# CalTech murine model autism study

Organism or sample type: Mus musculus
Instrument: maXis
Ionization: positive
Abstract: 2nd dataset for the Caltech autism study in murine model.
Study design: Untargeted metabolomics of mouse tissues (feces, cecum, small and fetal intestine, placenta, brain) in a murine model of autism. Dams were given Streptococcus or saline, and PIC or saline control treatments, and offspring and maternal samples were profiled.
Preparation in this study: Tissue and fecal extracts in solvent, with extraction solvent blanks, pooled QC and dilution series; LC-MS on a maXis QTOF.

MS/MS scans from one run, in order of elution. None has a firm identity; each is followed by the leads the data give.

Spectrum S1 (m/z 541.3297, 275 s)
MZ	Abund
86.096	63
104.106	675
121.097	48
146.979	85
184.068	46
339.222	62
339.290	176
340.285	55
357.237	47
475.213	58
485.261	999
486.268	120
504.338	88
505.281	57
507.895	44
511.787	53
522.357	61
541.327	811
Small ions: 104.106 C5H14NO+, 86.096 C5H12N+. Commonly read as 104.106 (choline), though other structures fit. Formula: undetermined. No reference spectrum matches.

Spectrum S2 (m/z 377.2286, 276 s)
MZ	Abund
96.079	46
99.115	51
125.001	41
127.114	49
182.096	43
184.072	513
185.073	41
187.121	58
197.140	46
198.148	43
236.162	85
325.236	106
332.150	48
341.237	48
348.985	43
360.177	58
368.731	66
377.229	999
Small ions: 96.079 C6H10N+. Formula: undetermined. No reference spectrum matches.

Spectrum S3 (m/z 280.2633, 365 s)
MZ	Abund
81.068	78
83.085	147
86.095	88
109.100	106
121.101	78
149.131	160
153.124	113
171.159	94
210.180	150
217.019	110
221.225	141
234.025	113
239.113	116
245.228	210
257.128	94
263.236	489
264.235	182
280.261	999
Composition C18H34NO+; not identified further.

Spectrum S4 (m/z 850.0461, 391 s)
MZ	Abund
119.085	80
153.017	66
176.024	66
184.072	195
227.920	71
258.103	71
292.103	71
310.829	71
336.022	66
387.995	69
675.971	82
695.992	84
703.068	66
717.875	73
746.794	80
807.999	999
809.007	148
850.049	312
Precursor loses C3H6 to 807.999. Small ions: 119.085 C9H11+. Formula: undetermined. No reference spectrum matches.

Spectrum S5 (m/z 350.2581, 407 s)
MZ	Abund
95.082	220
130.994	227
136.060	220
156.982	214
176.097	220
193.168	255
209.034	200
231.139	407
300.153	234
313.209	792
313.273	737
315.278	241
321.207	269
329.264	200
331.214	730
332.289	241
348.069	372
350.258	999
Formula: undetermined. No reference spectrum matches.

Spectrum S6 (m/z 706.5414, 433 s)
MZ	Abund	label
114.065	35
124.999	90	C2H6O4P+
184.072	999	C5H15NO4P+
314.072	33
326.138	24
332.995	26
338.922	26
374.905	26
378.758	25
472.965	24
523.402	26
579.969	51
603.217	24
630.126	26
690.496	31
703.422	25
704.478	27
706.535	257	precursor
A weak lead: PC 30:0, C38H76NO8P, [M+H]+. This scan alone may not settle the call.

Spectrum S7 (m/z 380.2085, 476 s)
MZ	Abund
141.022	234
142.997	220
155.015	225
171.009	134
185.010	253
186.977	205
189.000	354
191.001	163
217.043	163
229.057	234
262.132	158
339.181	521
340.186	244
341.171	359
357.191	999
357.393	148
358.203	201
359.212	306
Small ions: 142.997 C5H3O5+. Formula: undetermined. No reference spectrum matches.

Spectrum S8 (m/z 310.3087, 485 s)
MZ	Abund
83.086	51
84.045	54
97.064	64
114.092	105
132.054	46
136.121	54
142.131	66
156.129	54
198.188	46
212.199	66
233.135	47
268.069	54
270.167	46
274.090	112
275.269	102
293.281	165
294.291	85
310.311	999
Ion formula probably C20H40NO+.

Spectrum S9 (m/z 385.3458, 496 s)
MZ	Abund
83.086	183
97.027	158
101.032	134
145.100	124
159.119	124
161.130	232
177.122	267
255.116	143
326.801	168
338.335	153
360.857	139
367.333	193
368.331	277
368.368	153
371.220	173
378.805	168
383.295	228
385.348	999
Ion formula probably C27H45O+. Some main peaks are unassigned, so the spectrum may be mixed.

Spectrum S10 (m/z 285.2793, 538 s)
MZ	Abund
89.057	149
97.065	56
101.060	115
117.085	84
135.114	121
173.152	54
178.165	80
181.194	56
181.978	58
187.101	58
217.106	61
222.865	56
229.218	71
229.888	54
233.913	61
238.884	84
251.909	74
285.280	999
Composition C18H37O2+; not identified further. This scan alone may not settle the call.

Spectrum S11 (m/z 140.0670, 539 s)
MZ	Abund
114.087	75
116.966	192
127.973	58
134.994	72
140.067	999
Ion formula probably C5H11NNaO2+. Another ion of the same compound would help confirm this.

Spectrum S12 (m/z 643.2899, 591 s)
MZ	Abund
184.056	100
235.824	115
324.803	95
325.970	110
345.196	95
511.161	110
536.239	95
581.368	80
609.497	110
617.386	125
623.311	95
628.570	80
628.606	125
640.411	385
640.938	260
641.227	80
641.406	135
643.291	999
Composition C33H50NaO7P2+; not identified further. Another ion of the same compound would help confirm this.

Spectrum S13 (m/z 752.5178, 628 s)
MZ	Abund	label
86.097	41	C5H12N+
125.001	36
146.982	177	C2H5NaO4P+
184.072	999
185.078	40
551.502	55
569.454	89
570.447	32
573.484	81
574.491	33
577.527	51
611.553	39
693.445	122	C37H67NaO8P+ (C3H9N lost)
694.450	43
695.448	38
697.474	40
698.471	36
752.516	318	precursor
Ion formula probably C40H76NNaO8P+.

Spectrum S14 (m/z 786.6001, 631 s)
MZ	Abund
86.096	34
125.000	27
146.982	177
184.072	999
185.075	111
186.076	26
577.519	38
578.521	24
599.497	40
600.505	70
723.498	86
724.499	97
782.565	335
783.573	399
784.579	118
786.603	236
Composition C44H85NO8P+; not identified further.

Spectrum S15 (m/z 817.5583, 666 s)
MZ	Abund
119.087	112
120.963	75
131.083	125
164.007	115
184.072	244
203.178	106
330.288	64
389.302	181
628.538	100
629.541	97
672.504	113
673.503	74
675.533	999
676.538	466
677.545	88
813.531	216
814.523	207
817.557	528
Ion formula probably C47H79NO8P+. The selected precursor is its M+1 isotope peak.

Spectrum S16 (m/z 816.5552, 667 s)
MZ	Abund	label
133.100	145	C10H13+
164.007	246
184.071	369
185.076	125
203.178	213	C15H23+
389.305	156
627.536	390
628.538	362
671.491	166
672.508	188	C41H71NO4P+ (C6H8O4 lost)
675.533	999	C45H71O4+ (C2H8NO4P lost)
676.537	467
769.468	118
770.478	153
812.527	173
813.530	406
814.528	154
816.550	694	precursor
Ion formula probably C47H79NO8P+.

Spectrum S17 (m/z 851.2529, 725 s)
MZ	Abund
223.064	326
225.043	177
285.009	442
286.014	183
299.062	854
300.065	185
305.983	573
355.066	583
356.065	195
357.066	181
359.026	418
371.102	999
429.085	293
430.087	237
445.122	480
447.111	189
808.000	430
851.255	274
Likely siloxane background ion.

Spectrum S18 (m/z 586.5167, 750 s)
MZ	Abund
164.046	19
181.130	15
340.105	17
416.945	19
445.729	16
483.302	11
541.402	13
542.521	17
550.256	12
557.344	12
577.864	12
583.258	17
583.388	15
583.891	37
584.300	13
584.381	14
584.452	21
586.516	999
Composition C36H69NNaO3+; not identified further. Another ion of the same compound would help confirm this.

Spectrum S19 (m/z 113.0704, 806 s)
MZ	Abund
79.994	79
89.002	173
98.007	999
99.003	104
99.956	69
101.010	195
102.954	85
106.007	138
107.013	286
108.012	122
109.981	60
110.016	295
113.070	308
Ion formula probably C5H9N2O+. The call may need more than this one scan. Some main peaks are unassigned, so the spectrum may be mixed.

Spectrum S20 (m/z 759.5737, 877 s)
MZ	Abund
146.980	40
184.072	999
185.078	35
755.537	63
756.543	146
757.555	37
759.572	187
[M+H]+ of PC 34:2, C42H80NO8P. The selected precursor is its M+1 isotope peak.

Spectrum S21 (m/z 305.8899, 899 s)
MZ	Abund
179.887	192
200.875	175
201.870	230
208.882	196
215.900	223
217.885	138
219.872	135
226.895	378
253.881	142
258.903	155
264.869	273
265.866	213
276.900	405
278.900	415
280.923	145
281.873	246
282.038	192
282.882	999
Likely inorganic or metal-containing ion.

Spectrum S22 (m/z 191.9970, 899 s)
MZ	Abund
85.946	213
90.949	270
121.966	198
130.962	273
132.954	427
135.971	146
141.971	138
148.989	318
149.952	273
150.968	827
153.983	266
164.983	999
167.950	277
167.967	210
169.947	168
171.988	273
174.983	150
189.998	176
Likely inorganic or metal-containing ion.

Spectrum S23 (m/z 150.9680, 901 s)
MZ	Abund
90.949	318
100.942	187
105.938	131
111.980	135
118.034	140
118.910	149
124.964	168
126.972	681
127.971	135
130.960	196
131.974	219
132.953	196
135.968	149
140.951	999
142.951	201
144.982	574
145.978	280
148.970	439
Likely inorganic or metal-containing ion.
